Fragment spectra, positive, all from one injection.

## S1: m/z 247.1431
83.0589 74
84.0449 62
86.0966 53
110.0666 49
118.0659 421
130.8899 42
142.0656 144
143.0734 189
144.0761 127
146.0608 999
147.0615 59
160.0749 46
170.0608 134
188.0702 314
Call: Mass differences fit C3H9N to 188.0702. Small ions: 86.0966 C5H12N+, 84.0449 C4H6NO+. RT = 1.5 min

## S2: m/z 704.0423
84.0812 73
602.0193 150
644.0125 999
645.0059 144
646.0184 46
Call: Candidate ion formulas, none certain: C19H22ClF3N3O20+, score 0.76. If right, neutral C19H21ClF3N3O20, [M+H]+. If C19H22ClF3N3O20+: peaks explained: 645.0059 C17H17ClF3N2O19+, 644.0125 C18H18ClF3NO19+, 84.0812 C5H10N+. RT = 2.4 min

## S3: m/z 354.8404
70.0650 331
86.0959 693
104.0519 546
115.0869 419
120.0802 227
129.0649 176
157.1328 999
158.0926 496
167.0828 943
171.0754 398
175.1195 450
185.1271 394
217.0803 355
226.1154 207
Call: Small ions: 120.0802 C8H10N+, 115.0869 C5H11N2O+, 86.0959 C5H12N+, 70.0650 C4H8N+. Possible markers: 120.0802 (phenylalanine immonium), 86.0959 (leucine or isoleucine immonium), 70.0650 (proline immonium). RT = 3.7 min

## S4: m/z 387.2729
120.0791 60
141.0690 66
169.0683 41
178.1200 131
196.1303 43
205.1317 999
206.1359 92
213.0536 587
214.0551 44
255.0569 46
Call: Composition C20H36N4NaO2+; not identified further. A better scan would help confirm this. Estimated probability 0.96. RT = 4.2 min.
Annotated peaks: m/z 120.0791 C6H11NNa+ | m/z 141.0690 C11H9+ | m/z 178.1200 C9H17NNaO+ | m/z 196.1303 C9H19NNaO2+ | m/z 205.1317 C10H18N2NaO+

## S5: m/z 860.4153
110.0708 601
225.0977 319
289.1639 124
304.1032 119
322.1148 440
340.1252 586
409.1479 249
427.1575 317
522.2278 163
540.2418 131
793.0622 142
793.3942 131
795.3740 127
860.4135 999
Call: Small ions: 110.0708 C5H8N3+. Possible markers: 110.0708 (histidine immonium). RT = 4.8 min

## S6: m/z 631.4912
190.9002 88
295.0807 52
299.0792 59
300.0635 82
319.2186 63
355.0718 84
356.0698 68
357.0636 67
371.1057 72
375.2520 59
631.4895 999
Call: Best ion formula, uncertain: C37H68NaO6+. RT = 10.6 min

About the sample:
Species: Homo sapiens
Acquired on: maXis
Study design: Plasma from people with and without HIV, with and without major depressive disorder (MDD), was analysed to test a low-biomass protocol. Groups cross HIV status, AIDS status and MDD history, with extraction blanks run on two plates.
Aids status: non-AIDS
Clinical group: HIV+, Never MDD
Material: blood plasma
Study: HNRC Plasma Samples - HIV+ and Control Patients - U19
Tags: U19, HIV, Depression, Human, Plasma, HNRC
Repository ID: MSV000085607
